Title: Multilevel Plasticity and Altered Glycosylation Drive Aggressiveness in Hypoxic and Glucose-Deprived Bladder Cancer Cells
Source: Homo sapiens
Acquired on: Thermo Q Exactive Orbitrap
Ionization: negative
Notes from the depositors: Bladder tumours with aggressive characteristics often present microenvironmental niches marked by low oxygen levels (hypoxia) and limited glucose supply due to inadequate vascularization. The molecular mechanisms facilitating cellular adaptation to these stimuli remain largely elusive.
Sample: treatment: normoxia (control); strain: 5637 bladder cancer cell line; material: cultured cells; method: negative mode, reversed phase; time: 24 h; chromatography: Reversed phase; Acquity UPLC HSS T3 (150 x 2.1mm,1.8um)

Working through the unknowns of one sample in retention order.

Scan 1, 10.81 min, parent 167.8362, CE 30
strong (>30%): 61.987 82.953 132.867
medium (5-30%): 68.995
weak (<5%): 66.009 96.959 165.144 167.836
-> Likely inorganic or metal-containing ion.

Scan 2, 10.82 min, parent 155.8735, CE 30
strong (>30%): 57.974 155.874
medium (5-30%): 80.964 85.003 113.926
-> Likely inorganic or metal-containing ion. This scan alone may not settle the call.

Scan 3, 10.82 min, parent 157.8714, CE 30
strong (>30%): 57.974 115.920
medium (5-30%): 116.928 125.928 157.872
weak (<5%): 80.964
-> Likely inorganic or metal-containing ion.

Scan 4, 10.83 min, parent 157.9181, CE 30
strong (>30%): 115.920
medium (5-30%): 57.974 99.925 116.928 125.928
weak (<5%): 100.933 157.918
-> Likely inorganic or metal-containing ion. The spectrum may be mixed.

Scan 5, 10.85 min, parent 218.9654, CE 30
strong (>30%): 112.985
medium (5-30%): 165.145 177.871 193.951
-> Likely inorganic or metal-containing ion.

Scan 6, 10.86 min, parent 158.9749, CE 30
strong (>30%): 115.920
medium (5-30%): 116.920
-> Likely inorganic or metal-containing ion.

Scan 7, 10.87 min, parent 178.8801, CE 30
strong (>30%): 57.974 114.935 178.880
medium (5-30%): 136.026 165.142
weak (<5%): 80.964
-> Likely inorganic or metal-containing ion.

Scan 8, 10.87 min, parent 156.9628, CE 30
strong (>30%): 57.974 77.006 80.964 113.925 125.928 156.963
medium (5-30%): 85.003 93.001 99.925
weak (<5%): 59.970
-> Likely inorganic or metal-containing ion.

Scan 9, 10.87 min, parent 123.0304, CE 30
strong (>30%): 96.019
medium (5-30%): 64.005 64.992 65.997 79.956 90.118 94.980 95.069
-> Precursor loses HCN to 96.019.

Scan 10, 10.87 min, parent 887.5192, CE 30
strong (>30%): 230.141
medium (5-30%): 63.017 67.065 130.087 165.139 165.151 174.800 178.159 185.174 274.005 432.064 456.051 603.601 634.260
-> Unassigned.

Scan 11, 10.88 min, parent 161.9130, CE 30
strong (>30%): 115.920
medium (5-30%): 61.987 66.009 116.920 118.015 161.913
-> Likely inorganic or metal-containing ion.

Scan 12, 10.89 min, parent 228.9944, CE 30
strong (>30%): 112.985 [C2F3O2-] 165.152
medium (5-30%): 97.887 165.140
-> Best ion formula, uncertain: C4H3F6O4-.

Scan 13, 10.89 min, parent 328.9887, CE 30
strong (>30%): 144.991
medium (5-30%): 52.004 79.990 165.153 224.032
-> Candidate ion formulas, none certain: C6H11N4O6P2S- 0.17.

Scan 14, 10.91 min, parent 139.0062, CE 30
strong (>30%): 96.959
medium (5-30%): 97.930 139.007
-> Likely inorganic or metal-containing ion.

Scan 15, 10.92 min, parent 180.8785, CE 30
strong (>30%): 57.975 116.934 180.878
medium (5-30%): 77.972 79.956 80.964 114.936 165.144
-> Likely inorganic or metal-containing ion.

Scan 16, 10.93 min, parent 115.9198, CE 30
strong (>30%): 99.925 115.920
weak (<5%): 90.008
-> Likely inorganic or metal-containing ion.

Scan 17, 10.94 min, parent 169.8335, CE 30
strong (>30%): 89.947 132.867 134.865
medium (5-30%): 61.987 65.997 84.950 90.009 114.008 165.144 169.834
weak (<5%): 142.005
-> Likely inorganic or metal-containing ion. The spectrum may be mixed.

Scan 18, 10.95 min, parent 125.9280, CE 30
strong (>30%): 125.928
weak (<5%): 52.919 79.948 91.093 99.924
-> Likely inorganic or metal-containing ion.

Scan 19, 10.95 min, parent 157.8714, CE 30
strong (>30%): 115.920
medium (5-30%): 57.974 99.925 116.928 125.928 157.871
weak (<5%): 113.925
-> Likely inorganic or metal-containing ion.

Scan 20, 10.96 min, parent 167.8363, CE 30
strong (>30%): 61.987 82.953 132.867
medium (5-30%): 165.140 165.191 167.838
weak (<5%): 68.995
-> Likely inorganic or metal-containing ion. The spectrum may be mixed.

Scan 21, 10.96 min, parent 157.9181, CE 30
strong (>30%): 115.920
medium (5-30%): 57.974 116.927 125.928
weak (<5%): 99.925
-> Likely inorganic or metal-containing ion. The spectrum may be mixed.

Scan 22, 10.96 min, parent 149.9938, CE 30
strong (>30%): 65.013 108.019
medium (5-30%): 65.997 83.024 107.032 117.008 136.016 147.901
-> No confident match or formula.

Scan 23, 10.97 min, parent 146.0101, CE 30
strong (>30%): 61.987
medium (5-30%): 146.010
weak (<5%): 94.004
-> Best ion formula, uncertain: C4H4NO5-. This scan alone may not settle the call.

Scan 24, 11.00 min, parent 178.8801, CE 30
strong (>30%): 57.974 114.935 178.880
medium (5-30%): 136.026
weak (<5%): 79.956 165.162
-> Likely inorganic or metal-containing ion.

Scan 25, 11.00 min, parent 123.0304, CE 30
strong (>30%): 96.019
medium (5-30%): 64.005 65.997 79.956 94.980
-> Precursor loses HCN to 96.019.
